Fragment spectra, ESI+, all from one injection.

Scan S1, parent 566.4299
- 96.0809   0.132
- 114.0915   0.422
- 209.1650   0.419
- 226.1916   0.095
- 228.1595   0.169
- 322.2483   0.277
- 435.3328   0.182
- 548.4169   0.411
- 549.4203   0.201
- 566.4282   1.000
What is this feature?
Low-mass fragments fit 96.0809 C6H10N+. tR 4.9 min.

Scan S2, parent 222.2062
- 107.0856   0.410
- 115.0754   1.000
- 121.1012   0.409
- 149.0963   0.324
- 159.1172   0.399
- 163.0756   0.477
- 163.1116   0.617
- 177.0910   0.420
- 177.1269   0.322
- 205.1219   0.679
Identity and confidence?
Unknown. tR 5.5 min.

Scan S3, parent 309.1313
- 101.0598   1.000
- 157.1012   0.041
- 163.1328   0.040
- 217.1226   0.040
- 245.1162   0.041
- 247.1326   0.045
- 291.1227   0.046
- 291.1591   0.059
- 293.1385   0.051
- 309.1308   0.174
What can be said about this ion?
No annotation. tR 6.1 min.

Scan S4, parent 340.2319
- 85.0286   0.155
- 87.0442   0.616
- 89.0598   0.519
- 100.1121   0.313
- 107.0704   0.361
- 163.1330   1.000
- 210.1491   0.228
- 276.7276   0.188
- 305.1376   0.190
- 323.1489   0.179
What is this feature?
Low-mass fragments fit 163.1330 C8H19O3+, 107.0704 C4H11O3+, 100.1121 C6H14N+, 89.0598 C4H9O2+, 87.0442 C4H7O2+, 85.0286 C4H5O2+. tR 5.4 min.

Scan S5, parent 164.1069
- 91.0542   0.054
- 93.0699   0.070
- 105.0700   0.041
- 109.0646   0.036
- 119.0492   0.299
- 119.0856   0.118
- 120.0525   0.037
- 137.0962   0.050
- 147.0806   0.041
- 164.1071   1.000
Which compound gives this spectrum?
Low-mass fragments fit 119.0856 C9H11+, 105.0700 C8H9+, 93.0699 C7H9+, 91.0542 C7H7+. tR 5.9 min.

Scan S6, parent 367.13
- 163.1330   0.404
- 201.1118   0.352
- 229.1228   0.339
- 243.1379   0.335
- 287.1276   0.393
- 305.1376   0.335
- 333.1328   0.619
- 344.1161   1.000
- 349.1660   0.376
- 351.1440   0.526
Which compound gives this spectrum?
Low-mass fragments fit 163.1330 C8H19O3+. tR 5.5 min.

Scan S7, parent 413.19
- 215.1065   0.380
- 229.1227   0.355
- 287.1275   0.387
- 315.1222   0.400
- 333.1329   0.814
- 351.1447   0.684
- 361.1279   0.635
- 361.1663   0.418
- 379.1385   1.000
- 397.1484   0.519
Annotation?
No confident match or formula. tR 4.8 min.

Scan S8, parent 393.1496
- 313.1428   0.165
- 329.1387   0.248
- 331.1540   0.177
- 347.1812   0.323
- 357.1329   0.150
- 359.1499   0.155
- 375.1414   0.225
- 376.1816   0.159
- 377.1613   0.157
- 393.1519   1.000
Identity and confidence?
Reads as metal adduct ion. Confidence 0.63. tR 5.4 min.

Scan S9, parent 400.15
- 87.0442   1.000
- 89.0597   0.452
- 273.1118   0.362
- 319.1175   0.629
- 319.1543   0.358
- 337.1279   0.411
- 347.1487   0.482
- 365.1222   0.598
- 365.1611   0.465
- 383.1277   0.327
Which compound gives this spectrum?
Reads as metal adduct ion. Confidence 0.63. tR 4.6 min.

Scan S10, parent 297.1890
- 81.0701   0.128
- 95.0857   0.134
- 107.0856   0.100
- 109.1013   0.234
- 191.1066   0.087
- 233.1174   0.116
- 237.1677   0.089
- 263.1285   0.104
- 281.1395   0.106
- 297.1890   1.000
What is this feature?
Low-mass fragments fit 109.1013 C8H13+, 107.0856 C8H11+, 95.0857 C7H11+, 81.0701 C6H9+. tR 5.3 min.

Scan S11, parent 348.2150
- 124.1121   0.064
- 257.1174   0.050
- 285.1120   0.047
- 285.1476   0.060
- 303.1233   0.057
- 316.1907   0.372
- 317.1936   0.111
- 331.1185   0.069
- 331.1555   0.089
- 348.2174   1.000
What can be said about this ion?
Low-mass fragments fit 124.1121 C8H14N+. tR 4.9 min.

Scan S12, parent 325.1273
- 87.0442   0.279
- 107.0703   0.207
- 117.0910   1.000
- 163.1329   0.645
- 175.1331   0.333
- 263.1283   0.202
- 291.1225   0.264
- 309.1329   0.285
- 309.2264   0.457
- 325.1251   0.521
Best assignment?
Low-mass fragments fit 163.1329 C8H19O3+, 107.0703 C4H11O3+, 87.0442 C4H7O2+. tR 5.3 min.

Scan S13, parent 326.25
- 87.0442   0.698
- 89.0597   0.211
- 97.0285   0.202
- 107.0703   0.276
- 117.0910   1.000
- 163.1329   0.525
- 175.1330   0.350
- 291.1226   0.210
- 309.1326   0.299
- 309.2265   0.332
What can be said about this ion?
Low-mass fragments fit 163.1329 C8H19O3+, 107.0703 C4H11O3+, 89.0597 C4H9O2+, 87.0442 C4H7O2+. tR 5.5 min.

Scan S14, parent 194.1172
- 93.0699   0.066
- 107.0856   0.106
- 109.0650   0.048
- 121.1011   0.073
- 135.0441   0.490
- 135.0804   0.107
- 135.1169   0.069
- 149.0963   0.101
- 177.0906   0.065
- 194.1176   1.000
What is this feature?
Low-mass fragments fit 135.1169 C10H15+, 121.1011 C9H13+, 107.0856 C8H11+, 93.0699 C7H9+. tR 5.4 min.

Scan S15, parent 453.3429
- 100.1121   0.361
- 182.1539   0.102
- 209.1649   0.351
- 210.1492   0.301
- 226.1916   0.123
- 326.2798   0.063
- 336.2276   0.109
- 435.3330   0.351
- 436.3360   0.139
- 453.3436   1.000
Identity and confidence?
Low-mass fragments fit 100.1121 C6H14N+. tR 4.5 min.

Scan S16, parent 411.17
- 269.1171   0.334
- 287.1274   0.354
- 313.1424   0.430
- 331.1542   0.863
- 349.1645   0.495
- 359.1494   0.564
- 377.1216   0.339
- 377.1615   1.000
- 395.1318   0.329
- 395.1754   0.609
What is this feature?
No confident match or formula. tR 5.3 min.

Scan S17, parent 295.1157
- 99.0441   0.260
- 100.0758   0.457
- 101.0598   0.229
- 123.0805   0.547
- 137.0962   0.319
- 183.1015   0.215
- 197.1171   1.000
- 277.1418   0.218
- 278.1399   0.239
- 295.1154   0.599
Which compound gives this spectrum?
Not annotated. tR 5.3 min.

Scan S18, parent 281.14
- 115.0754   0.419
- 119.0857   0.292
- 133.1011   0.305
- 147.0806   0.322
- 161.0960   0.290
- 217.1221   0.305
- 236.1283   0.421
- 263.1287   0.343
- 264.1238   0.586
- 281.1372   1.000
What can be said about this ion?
Likely calcium adduct ion: CaC12H23N3O2+. Confidence 0.51. tR 4.8 min.

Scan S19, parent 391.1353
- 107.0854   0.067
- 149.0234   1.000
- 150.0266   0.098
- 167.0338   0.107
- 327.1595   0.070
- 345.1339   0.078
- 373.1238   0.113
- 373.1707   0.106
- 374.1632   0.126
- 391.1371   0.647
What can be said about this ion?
No annotation. tR 5.0 min.

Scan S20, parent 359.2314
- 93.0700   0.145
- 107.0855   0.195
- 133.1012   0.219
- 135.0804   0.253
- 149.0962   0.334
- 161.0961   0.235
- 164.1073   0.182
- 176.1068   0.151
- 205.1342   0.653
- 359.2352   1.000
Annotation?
Low-mass fragments fit 133.1012 C10H13+, 107.0855 C8H11+, 93.0700 C7H9+. tR 5.5 min.

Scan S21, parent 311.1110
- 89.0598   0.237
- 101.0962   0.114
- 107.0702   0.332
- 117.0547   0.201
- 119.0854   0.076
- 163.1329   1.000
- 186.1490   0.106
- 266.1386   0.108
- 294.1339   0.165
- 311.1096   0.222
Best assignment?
Low-mass fragments fit 117.0547 C5H9O3+, 107.0702 C4H11O3+, 89.0598 C4H9O2+. tR 4.5 min.

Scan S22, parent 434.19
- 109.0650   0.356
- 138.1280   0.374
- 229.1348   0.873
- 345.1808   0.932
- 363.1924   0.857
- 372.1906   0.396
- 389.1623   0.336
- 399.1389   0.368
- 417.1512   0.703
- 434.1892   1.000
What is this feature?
Low-mass fragments fit 138.1280 C9H16N+. tR 5.1 min.

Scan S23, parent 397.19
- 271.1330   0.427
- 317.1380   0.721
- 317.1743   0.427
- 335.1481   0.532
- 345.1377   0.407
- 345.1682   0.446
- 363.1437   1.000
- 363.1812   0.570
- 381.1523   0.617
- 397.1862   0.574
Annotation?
Not annotated. tR 6.0 min.

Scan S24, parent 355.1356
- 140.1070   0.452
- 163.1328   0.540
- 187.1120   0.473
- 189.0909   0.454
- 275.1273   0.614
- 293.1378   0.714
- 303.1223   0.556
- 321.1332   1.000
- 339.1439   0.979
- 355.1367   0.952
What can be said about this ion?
Likely calcium adduct ion: CaC15H27N2O3S+. Confidence 0.59. tR 5.2 min.

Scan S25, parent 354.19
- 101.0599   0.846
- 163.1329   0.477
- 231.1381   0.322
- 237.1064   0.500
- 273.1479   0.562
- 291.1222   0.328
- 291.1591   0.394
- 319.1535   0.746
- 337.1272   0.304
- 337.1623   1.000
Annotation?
Low-mass fragments fit 163.1329 C8H19O3+. tR 6.0 min.

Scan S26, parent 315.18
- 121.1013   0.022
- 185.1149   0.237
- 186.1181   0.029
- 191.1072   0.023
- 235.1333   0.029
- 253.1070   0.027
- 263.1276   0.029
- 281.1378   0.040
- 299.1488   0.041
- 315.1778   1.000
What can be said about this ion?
Low-mass fragments fit 121.1013 C9H13+. tR 5.4 min.

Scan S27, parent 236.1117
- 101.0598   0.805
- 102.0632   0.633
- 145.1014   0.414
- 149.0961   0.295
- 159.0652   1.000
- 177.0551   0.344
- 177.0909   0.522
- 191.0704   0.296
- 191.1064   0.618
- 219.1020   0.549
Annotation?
Low-mass fragments fit 145.1014 C11H13+. tR 5.0 min.

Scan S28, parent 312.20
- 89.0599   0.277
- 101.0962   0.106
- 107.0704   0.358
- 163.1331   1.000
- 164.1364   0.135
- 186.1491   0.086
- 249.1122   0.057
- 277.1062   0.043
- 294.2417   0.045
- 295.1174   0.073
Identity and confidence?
Low-mass fragments fit 163.1331 C8H19O3+, 107.0704 C4H11O3+, 89.0599 C4H9O2+. tR 4.7 min.

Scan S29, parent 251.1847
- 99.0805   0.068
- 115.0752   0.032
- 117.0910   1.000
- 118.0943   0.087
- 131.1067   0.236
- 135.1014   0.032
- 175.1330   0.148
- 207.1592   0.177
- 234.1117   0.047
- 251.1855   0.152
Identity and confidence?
No confident match or formula. tR 4.5 min.

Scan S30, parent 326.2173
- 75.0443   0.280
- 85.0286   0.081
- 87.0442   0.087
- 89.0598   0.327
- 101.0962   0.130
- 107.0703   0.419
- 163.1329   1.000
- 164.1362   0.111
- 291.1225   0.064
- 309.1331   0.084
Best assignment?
Low-mass fragments fit 163.1329 C8H19O3+, 107.0703 C4H11O3+, 89.0598 C4H9O2+, 87.0442 C4H7O2+, 85.0286 C4H5O2+, 75.0443 C3H7O2+. tR 5.0 min.

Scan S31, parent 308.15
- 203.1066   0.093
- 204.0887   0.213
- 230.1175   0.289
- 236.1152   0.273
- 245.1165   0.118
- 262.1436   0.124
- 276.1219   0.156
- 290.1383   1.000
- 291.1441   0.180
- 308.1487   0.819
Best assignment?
No confident match or formula. tR 4.4 min.

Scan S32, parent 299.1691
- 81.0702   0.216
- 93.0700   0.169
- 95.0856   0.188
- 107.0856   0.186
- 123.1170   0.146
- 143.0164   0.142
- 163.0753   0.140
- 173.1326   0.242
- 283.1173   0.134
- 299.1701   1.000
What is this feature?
Low-mass fragments fit 123.1170 C9H15+, 107.0856 C8H11+, 95.0856 C7H11+, 93.0700 C7H9+, 81.0702 C6H9+. tR 4.5 min.

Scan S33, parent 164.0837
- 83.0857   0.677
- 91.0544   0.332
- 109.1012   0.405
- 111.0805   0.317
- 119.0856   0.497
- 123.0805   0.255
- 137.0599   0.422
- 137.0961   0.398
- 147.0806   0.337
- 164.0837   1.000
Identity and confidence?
Low-mass fragments fit 119.0856 C9H11+, 91.0544 C7H7+, 83.0857 C6H11+. tR 5.5 min.

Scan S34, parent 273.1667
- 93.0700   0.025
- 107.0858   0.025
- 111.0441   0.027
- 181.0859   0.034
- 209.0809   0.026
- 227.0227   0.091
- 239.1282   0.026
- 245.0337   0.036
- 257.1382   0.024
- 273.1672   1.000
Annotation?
Low-mass fragments fit 107.0858 C8H11+, 93.0700 C7H9+. tR 5.6 min.

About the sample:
Source given for the study: environmental samples
Acquired on: Q Exactive
Preparation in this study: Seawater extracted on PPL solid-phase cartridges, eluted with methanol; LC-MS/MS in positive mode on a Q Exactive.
Method: positive mode
Material: seawater dissolved organic matter
Extract: PPL solid-phase extraction
Study: Marine DOM Hawaii K-Bay Survey
